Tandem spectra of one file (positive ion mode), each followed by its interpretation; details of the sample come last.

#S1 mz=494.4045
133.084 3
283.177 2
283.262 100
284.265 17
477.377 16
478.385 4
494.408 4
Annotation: Composition C26H56NO7+; not identified further. Much of the strong signal is not assigned to this ion. Observed at 455 s.

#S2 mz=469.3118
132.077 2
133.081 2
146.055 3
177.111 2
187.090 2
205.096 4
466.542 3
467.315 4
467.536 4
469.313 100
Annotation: Ion formula probably C24H46NaO7+. This ion alone may not settle the call. Observed at 450 s.

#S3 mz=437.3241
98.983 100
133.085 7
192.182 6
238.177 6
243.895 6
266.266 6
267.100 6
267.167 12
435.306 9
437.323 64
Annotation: Ion formula probably C24H46NaO5+. This ion alone may not settle the call. Observed at 465 s.

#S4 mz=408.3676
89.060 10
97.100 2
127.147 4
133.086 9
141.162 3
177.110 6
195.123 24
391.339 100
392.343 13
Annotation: [M+NH4]+ of C22H46O5; a weak lead is 2-[2-[2-(2-tetradecoxyethoxy)ethoxy]ethoxy]ethanol, CCCCCCCCCCCCCCOCCOCCOCCOCCO or something close to it. Likely class: Organooxygen compounds. Estimated probability 0.61. Observed at 441 s.
Peaks: 127.147 = C9H19+ | 195.123 = C8H19O5+ | 391.339 = C22H47O5+ (NH3 lost)
Chance of each structure for C22H46O5 [M+NH4]+: 0.61 2-[2-[2-(2-tetradecoxyethoxy)ethoxy]ethoxy]ethanol, CCCCCCCCCCCCCCOCCOCCOCCOCCO | 0.39 not listed

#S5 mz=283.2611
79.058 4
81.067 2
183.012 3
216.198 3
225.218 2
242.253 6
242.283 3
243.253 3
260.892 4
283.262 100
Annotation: Ion formula probably C18H35O2+. A better scan would help confirm this. Observed at 453 s.

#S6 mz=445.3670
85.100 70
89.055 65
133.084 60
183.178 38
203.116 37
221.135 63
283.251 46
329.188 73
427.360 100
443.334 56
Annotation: Ion formula probably C29H49O3+. Observed at 448 s.

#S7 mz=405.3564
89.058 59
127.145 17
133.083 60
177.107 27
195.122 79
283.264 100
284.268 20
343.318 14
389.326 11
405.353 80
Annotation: No confident formula. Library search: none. Observed at 462 s.

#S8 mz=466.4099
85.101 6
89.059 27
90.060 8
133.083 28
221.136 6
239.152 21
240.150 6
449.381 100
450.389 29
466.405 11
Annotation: Ion formula probably C25H56NO6+. This ion alone may not settle the call. Estimated probability 0.80. Observed at 460 s.
Peaks: 85.101 = C6H13+ | 449.381 = C25H53O6+ (NH3 lost) | 466.405 = C25H56NO6+ (precursor)

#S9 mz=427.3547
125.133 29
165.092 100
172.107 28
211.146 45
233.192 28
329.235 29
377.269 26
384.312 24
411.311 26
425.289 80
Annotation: Ion formula probably C29H47O2+. A better scan would help confirm this. Observed at 449 s.

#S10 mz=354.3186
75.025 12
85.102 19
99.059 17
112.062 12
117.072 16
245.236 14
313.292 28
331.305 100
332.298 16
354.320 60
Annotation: Fragments with one fitting formula: 85.102 C6H13+. No confident formula. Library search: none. Observed at 466 s.

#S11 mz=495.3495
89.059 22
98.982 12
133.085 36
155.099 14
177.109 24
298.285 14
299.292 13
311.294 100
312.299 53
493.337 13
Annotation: Ion formula probably C32H47O4+. A better scan would help confirm this. Estimated probability 0.73. Observed at 474 s.
Peaks: 299.292 = C19H39O2+ (C13H8O2 lost) | 311.294 = C20H39O2+ (C12H8O2 lost)

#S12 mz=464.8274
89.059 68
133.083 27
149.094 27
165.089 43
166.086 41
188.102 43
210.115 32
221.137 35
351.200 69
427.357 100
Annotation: Fragments with one fitting formula: 89.059 C4H9O2+. Commonly read as 89.059 (polyethylene glycol unit), though other structures fit. No confident formula. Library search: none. Observed at 448 s.

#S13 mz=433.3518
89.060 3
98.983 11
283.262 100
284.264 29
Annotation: [M+H]+ of C24H48O6; probably 2-[2-[2-(2-hydroxyethoxy)ethoxy]ethoxy]ethyl hexadecanoate, CCCCCCCCCCCCCCCC(=O)OCCOCCOCCOCCO or a near isomer. Likely class: Fatty Acyls. Estimated probability 0.80. Observed at 458 s.
Peaks: 283.262 = C18H35O2+ (C6H14O4 lost)
Chance of each structure for C24H48O6 [M+H]+: 0.80 2-[2-[2-(2-hydroxyethoxy)ethoxy]ethoxy]ethyl hexadecanoate, CCCCCCCCCCCCCCCC(=O)OCCOCCOCCOCCO | 0.20 not listed

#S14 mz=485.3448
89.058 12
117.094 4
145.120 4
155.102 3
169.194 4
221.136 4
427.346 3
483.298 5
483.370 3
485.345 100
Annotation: Fragments with one fitting formula: 169.194 C12H25+. No confident formula. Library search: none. Observed at 453 s.

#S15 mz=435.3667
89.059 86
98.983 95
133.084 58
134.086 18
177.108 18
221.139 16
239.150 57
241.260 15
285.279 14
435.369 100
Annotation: Composition C24H51O6+; not identified further. A better scan would help confirm this. Observed at 440 s.

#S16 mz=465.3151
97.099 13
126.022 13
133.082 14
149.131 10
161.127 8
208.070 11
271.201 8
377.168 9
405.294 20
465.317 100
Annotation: Ion formula probably C25H46NaO6+. A better scan would help confirm this. Observed at 465 s.

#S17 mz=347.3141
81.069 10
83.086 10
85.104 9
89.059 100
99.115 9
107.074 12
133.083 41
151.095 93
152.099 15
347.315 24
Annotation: Composition C20H43O4+; not identified further. A better scan would help confirm this. Much of the strong signal is not assigned to this ion. Observed at 442 s.

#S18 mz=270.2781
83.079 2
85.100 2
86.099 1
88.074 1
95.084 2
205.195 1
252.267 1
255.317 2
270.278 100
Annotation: Ion formula probably C17H36NO+. Observed at 458 s.

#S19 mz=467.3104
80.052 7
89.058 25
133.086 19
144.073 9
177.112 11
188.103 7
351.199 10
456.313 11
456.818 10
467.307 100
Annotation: Fragments with one fitting formula: 133.086 C6H13O3+. Commonly read as 133.086 (polyethylene glycol unit), though other structures fit. No confident formula. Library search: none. Observed at 446 s.

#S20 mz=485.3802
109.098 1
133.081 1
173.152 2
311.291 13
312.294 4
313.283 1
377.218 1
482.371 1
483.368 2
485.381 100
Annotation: Ion formula probably C28H53O6+. A better scan would help confirm this. Observed at 477 s.

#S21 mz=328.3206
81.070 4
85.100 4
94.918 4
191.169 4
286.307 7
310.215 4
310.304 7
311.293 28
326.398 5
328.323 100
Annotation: [M+H]+ of C20H41NO2; probably NAE 18:0, CCCCCCCCCCCCCCCCCC(=O)NCCO or a near isomer. Observed at 446 s.

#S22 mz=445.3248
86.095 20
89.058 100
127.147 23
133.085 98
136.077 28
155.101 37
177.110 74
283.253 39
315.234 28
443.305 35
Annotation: Fragments with one fitting formula: 127.147 C9H19+, 86.095 C5H12N+. Commonly read as 86.095 (leucine or isoleucine immonium), though other structures fit. No confident formula. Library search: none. Observed at 446 s.

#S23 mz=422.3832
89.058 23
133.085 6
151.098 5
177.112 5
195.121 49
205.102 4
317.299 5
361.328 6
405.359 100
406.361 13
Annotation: [M+NH4]+ of C23H48O5; a weak lead is 2-[2-[2-(2-pentadecoxyethoxy)ethoxy]ethoxy]ethanol, CCCCCCCCCCCCCCCOCCOCCOCCOCCO or something close to it. Likely class: Organooxygen compounds. Estimated probability 0.63. Observed at 462 s.
Peaks: 195.121 = C8H19O5+ | 405.359 = C23H49O5+ (NH3 lost)
Chance of each structure for C23H48O5 [M+NH4]+: 0.63 2-[2-[2-(2-pentadecoxyethoxy)ethoxy]ethoxy]ethanol, CCCCCCCCCCCCCCCOCCOCCOCCOCCO | 0.37 not listed

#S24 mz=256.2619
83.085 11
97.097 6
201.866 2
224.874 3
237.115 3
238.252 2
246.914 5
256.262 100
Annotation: Composition C16H34NO+; not identified further. A better scan would help confirm this. Observed at 470 s.

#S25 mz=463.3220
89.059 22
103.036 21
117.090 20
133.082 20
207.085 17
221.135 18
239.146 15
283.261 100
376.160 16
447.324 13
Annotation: Fragments with one fitting formula: 89.059 C4H9O2+. Commonly read as 89.059 (polyethylene glycol unit), though other structures fit. No confident formula. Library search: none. Observed at 454 s.

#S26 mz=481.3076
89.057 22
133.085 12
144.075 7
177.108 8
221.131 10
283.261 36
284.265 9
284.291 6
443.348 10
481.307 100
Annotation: No confident formula. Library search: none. Observed at 445 s.

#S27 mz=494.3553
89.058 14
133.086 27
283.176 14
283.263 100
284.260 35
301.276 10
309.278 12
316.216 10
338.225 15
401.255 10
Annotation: Fragments with one fitting formula: 133.086 C6H13O3+. Commonly read as 133.086 (polyethylene glycol unit), though other structures fit. No confident formula. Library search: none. Observed at 450 s.

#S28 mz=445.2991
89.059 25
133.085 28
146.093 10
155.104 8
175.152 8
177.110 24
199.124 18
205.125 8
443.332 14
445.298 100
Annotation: Fragments with one fitting formula: 89.059 C4H9O2+. Commonly read as 89.059 (polyethylene glycol unit), though other structures fit. No confident formula. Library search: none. Observed at 447 s.

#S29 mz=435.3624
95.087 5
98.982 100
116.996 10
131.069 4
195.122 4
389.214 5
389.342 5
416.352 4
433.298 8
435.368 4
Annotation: Composition C24H52O4P+; not identified further. A better scan would help confirm this. Much of the strong signal is not assigned to this ion. Observed at 471 s.

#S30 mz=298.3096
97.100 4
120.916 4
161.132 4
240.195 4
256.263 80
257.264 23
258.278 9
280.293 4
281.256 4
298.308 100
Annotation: Likely formula C19H39NO ([M+H]+, ion C19H40NO+). A better scan would help confirm this. Estimated probability 0.86. Observed at 476 s.
Peaks: 256.263 = C16H34NO+ (C3H6 lost) | 258.278 = C16H36NO+ (C3H4 lost) | 298.308 = C19H40NO+ (precursor)

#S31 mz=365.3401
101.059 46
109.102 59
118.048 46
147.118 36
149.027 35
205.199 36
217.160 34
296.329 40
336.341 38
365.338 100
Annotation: Ion formula probably C24H45O2+. A better scan would help confirm this. Observed at 471 s.

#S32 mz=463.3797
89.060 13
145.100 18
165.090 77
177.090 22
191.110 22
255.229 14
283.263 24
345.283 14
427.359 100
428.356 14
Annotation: Composition C29H51O4+; not identified further. A better scan would help confirm this. Estimated probability 0.91. Observed at 449 s.
Peaks: 165.090 = C10H13O2+ | 177.090 = C11H13O2+ | 283.263 = C18H35O2+ (C11H16O2 lost) | 427.359 = C29H47O2+ (2 H2O lost)
Chance of each structure for C29H50O4 [M+H]+: 0.12 Alpha-Tocospiro A, CC(=O)C1(O)C(C)=C(C)C(=O)C12CCC(C)(CCCC(C)CCCC(C)CCCC(C)C)O2 | 0.03 CC1=C(C)C(=O)C(CCC(C)(O)CCCC(C)CCCC(C)CCCC(C)CO)=C(C)C1=O | 0.85 not listed

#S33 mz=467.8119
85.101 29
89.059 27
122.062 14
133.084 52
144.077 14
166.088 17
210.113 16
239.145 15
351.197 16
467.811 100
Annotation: Fragments with one fitting formula: 89.059 C4H9O2+, 85.101 C6H13+. Commonly read as 89.059 (polyethylene glycol unit), though other structures fit. No confident formula. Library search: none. Observed at 446 s.

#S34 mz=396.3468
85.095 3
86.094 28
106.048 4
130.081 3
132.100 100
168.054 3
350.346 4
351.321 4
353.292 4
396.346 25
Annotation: Composition C24H46NO3+; not identified further. A better scan would help confirm this. Much of the strong signal is not assigned to this ion. Observed at 464 s.

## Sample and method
Organism or sample type: Homo sapiens
Acquired on: maXis impact HD
Method: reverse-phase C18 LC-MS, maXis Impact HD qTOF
Extract: 90% ethanol-water
Material: stool (fecal swab)
Dataset: American Gut Phase 1 - Metabolomics
